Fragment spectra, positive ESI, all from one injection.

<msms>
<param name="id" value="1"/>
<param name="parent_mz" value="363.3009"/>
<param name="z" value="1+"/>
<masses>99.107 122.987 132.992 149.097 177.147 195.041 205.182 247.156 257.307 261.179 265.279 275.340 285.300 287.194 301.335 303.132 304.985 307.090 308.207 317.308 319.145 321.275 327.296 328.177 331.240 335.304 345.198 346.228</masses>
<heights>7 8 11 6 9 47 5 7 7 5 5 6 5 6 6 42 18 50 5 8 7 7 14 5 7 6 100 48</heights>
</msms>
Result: Ion formula probably C22H39N2O2+. This ion alone may not settle the call. Much of the strong signal is not assigned to this ion. Retention 6.8 min.

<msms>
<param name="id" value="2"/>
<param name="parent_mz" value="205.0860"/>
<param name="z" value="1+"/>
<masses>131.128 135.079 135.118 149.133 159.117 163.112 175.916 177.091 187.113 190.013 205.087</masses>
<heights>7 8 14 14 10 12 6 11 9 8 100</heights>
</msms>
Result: Ion formula probably C12H13O3+. A better scan would help confirm this. Retention 7.1 min.

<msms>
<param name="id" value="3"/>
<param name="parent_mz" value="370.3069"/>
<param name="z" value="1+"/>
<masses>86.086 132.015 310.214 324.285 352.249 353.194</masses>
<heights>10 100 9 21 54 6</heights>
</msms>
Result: The ion is C20H40N3O3+. A better scan would help confirm this. Much of the strong signal is not assigned to this ion. Retention 7.4 min.

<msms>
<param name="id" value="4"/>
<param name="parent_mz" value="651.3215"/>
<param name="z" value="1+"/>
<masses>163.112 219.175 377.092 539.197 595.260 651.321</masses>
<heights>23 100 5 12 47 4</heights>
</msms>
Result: Candidate ion formulas, none certain: C30H51O15+ 0.81. The first would be C30H50O15 as [M+H]+. If C30H51O15+: fragments: 595.260 C26H43O15+, 539.197 C22H35O15+, 377.092 C11H21O14+, 219.175 C15H23O+, 163.112 C11H15O+. Precursor loses C4H8 to 595.260. Retention 7.1 min.

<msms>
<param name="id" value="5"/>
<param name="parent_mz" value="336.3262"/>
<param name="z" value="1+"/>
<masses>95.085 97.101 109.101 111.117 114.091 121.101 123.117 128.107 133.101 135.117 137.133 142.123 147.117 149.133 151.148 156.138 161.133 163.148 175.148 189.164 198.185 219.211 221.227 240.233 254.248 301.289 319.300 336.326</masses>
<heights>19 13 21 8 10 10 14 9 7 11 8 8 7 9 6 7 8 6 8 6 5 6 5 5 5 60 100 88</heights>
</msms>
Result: The ion is C22H42NO+. Retention 7.6 min.
Peak formulas, by exact mass: 336.326 = C22H42NO+ (precursor); 319.300 = C22H39O+ loss of NH3; 301.289 = C22H37+ loss of H2O + NH3; 254.248 = C16H32NO+ loss of C6H10; 240.233 = C15H30NO+ loss of C7H12; 221.227 = C16H29+; 219.211 = C16H27+; 198.185 = C12H24NO+; 175.148 = C13H19+; 163.148 = C12H19+; 161.133 = C12H17+; 156.138 = C9H18NO+; 151.148 = C11H19+; 149.133 = C11H17+; 147.117 = C11H15+; 142.123 = C8H16NO+; 137.133 = C10H17+; 135.117 = C10H15+; 133.101 = C10H13+; 128.107 = C7H14NO+; 123.117 = C9H15+; 121.101 = C9H13+; 114.091 = C6H12NO+; 111.117 = C8H15+; 109.101 = C8H13+; 97.101 = C7H13+; 95.085 = C7H11+

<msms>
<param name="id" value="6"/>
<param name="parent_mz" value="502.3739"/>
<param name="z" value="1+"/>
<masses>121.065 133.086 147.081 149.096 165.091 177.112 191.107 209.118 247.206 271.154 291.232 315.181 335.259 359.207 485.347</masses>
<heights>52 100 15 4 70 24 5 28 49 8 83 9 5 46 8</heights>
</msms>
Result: [M+NH4]+ of C27H48O7; a weak lead is CCCCCCCCCc1ccc(OCCOCCOCCOCCOCCOCCO)cc1 or something close to it. Likely class: Benzene and substituted derivatives. Retention 6.7 min.
Structure candidates for C27H48O7 [M+NH4]+, most likely first: CCCCCCCCCc1ccc(OCCOCCOCCOCCOCCOCCO)cc1 (0.37); CCCCCCC(C)(C)c1ccc(OCCOCCOCCOCCOCCOCCO)cc1 (0.29); CCC(C)CCC(CC)c1ccc(OCCOCCOCCOCCOCCOCCO)cc1 (0.04); something else (0.30)
Peak formulas, by exact mass: 485.347 = C27H49O7+ loss of NH3; 359.207 = C18H31O7+; 315.181 = C16H27O6+; 271.154 = C14H23O5+; 247.206 = C17H27O+; 209.118 = C12H17O3+; 191.107 = C12H15O2+; 165.091 = C10H13O2+; 149.096 = C10H13O+; 147.081 = C10H11O+; 121.065 = C8H9O+

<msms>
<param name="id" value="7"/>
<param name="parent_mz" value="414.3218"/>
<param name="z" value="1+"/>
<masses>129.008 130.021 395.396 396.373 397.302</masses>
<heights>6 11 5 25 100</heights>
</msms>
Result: Ion formula probably C23H44NO5+. A better scan would help confirm this. Much of the strong signal is not assigned to this ion. Retention 7.0 min.

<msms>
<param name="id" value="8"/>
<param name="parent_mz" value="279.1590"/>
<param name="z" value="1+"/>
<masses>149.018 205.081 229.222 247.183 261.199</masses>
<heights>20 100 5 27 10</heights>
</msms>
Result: Likely formula C16H22O4 ([M+H]+, ion C16H23O4+). Much of the strong signal is not assigned to this ion. Retention 6.8 min.

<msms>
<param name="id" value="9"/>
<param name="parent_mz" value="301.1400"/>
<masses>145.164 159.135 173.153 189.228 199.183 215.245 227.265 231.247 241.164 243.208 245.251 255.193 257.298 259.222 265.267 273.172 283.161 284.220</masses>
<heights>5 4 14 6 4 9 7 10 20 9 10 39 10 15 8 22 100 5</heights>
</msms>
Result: Ion formula probably C16H22NaO4+. This ion alone may not settle the call. Retention 6.7 min.

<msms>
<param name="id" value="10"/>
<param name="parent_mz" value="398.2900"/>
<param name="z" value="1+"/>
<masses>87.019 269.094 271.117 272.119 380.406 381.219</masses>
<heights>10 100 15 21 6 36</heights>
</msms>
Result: The ion is C22H40NO5+. A better scan would help confirm this. Much of the strong signal is not assigned to this ion. Retention 6.9 min.

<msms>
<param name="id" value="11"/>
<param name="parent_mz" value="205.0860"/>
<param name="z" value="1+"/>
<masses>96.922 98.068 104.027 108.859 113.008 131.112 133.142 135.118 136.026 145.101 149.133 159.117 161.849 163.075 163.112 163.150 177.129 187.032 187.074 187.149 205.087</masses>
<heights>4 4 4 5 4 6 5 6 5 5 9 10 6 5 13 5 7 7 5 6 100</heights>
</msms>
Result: Ion formula probably C12H13O3+. A better scan would help confirm this. Retention 7.6 min.

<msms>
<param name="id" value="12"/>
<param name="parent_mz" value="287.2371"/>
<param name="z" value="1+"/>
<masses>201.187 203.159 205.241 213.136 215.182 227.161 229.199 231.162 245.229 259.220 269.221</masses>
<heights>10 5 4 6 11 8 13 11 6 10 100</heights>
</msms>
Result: Ion formula probably C20H31O+. A better scan would help confirm this. Much of the strong signal is not assigned to this ion. Retention 7.1 min.

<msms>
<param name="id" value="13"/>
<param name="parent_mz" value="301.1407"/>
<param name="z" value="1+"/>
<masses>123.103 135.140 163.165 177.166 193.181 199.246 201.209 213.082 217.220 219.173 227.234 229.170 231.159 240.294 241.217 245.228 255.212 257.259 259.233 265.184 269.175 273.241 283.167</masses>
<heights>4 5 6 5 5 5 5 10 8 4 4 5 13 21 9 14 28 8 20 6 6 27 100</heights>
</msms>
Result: The ion is C16H22NaO4+. This ion alone may not settle the call. Retention 7.3 min.

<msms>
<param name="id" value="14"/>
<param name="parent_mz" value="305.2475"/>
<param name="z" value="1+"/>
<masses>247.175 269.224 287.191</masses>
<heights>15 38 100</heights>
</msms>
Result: The ion is C20H33O2+. A better scan would help confirm this. Much of the strong signal is not assigned to this ion. Retention 7.1 min.

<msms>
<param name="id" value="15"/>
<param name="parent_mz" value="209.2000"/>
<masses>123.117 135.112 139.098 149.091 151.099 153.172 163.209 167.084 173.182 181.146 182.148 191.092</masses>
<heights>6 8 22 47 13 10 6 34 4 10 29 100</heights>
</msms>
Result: Fragments with one fitting formula: 123.117 C9H15+. Retention 7.3 min.

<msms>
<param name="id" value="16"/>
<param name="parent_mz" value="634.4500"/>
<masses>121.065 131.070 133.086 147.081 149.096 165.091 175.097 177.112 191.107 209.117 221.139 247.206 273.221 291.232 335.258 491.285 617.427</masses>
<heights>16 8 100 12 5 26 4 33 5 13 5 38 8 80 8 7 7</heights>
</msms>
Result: [M+NH4]+ of C33H60O10; best candidate, uncertain: Nonoxynol-9, CCCCCCCCCc1ccc(OCCOCCOCCOCCOCCOCCOCCOCCOCCO)cc1. Retention 6.6 min.
Structure candidates for C33H60O10 [M+NH4]+, most likely first: Nonoxynol-9, CCCCCCCCCc1ccc(OCCOCCOCCOCCOCCOCCOCCOCCOCCO)cc1 (0.52); CCC(C)CCC(CC)c1ccc(OCCOCCOCCOCCOCCOCCOCCOCCOCCO)cc1 (0.07); CCC(C)CC(C)(CC)c1ccc(OCCOCCOCCOCCOCCOCCOCCOCCOCCO)cc1 (0.06); CCCCCCC(C)(C)c1ccc(OCCOCCOCCOCCOCCOCCOCCOCCOCCO)cc1 (0.05); something else (0.30)
Peak formulas, by exact mass: 617.427 = C33H61O10+ loss of NH3; 491.285 = C24H43O10+; 335.258 = C21H35O3+; 291.232 = C19H31O2+; 273.221 = C19H29O+; 247.206 = C17H27O+; 221.139 = C10H21O5+; 209.117 = C12H17O3+; 191.107 = C12H15O2+; 177.112 = C8H17O4+; 175.097 = C8H15O4+; 165.091 = C10H13O2+; 149.096 = C10H13O+; 147.081 = C10H11O+; 133.086 = C6H13O3+; 131.070 = C6H11O3+; 121.065 = C8H9O+

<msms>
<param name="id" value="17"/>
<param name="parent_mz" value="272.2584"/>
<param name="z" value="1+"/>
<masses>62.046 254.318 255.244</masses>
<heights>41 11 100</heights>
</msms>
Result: The ion is C16H34NO2+. Much of the strong signal is not assigned to this ion. Retention 7.3 min.

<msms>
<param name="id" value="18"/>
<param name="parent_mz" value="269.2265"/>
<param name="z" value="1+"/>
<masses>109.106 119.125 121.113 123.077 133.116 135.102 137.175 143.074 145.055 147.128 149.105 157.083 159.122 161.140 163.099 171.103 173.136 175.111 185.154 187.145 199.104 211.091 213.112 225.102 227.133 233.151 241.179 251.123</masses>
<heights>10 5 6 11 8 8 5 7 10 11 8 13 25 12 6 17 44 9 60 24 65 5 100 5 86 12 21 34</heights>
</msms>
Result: Ion formula probably C20H29+. A better scan would help confirm this. Much of the strong signal is not assigned to this ion. Retention 6.8 min.

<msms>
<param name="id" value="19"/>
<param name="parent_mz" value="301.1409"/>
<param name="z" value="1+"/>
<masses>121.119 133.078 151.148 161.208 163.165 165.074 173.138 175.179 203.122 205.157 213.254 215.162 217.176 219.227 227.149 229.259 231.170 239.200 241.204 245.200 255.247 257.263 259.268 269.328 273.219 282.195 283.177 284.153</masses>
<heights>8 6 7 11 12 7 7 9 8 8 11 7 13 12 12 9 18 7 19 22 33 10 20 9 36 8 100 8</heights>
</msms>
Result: Ion formula probably C16H22NaO4+. A better scan would help confirm this. Retention 7.7 min.

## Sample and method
Acquired on: LTQ Velos ETD
Method: LC-MS/MS lipidomics, positive mode
Run type: pooled QC
Data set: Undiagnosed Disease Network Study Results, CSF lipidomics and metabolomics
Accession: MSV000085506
